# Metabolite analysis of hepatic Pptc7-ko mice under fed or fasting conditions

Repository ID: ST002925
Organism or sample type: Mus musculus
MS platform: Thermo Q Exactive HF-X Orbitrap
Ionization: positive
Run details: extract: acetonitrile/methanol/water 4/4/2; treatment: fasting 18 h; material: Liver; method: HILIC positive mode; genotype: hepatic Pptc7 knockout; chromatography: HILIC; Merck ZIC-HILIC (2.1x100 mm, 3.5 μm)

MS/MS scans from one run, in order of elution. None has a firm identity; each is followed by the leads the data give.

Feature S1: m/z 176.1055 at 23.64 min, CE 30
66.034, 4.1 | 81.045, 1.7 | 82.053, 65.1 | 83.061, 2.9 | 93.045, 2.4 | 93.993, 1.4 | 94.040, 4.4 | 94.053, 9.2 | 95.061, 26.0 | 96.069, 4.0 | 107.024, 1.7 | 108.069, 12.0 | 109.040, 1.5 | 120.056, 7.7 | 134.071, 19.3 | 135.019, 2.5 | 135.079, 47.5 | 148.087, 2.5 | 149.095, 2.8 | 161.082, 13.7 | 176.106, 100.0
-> Fragments with one fitting formula: 134.071 C7H8N3+, 120.056 C6H6N3+, 66.034 C4H4N+.

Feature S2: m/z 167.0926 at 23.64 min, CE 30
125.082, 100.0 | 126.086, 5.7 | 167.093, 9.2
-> Losses from the precursor: C2H2O to 125.082. Likely formula C7H10N4O ([M+H]+, ion C7H11N4O+). Class: Organonitrogen compounds. (p = 0.78).
Structure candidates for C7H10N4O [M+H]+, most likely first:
  CC(=O)Nc1nc(C)nc(C)n1 (in silico), p=9%
  CC(=O)Nc1nnc(C)c(C)n1 (in silico), p=7%
  none of these, p=84%

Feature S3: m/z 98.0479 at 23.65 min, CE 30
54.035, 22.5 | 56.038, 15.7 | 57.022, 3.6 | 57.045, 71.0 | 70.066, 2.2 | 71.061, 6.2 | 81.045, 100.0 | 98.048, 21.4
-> Fragments with one fitting formula: 81.045 C4H5N2+, 57.045 C2H5N2+, 54.035 C3H4N+. The spectrum may be mixed.

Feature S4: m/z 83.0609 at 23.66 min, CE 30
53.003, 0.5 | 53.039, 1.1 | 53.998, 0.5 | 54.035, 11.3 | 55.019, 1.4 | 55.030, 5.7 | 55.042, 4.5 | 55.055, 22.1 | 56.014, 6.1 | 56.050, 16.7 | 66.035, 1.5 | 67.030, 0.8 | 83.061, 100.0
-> Losses from the precursor: HCN to 56.050. Tentative composition C4H7N2+. (p = 0.80) The spectrum may be mixed.
Structure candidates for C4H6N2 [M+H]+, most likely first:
  Fomepizole, Cc1cn[nH]c1, p=31%
  propanimidoyl cyanide, CCC(=N)C#N, p=7%
  4-methylimidazole, Cc1cnc[nH]1, p=6%
  2-Methylimidazole, Cc1ncc[nH]1, p=5%
  none of these, p=51%

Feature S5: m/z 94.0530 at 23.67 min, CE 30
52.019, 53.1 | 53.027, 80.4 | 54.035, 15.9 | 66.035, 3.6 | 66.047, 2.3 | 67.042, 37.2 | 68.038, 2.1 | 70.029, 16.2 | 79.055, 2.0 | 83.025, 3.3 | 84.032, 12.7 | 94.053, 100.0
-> Losses from the precursor: HCN to 67.042. Fragments with one fitting formula: 54.035 C3H4N+, 52.019 C3H2N+.

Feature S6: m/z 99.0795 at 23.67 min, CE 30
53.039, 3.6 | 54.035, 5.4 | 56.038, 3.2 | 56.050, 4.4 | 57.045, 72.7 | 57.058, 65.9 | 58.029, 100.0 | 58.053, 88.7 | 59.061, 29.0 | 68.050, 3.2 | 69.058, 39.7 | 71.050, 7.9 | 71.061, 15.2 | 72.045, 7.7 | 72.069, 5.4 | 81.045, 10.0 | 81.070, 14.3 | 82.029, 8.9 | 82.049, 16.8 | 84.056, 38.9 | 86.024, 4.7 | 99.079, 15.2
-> Fragments with one fitting formula: 81.070 C6H9+, 71.061 C3H7N2+, 71.050 C4H7O+, 59.061 C2H7N2+, 57.045 C2H5N2+, 54.035 C3H4N+.

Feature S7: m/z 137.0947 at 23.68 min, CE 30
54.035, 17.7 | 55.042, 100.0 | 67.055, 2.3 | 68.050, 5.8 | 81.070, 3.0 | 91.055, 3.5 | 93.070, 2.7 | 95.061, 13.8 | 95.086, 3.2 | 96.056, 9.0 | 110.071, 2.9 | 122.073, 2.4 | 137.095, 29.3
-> Fragments with one fitting formula: 95.061 C5H7N2+, 68.050 C4H6N+.

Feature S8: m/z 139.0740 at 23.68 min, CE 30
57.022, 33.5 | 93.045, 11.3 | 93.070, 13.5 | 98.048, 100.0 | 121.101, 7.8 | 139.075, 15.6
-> Fragments with one fitting formula: 93.070 C7H9+, 93.045 C5H5N2+.
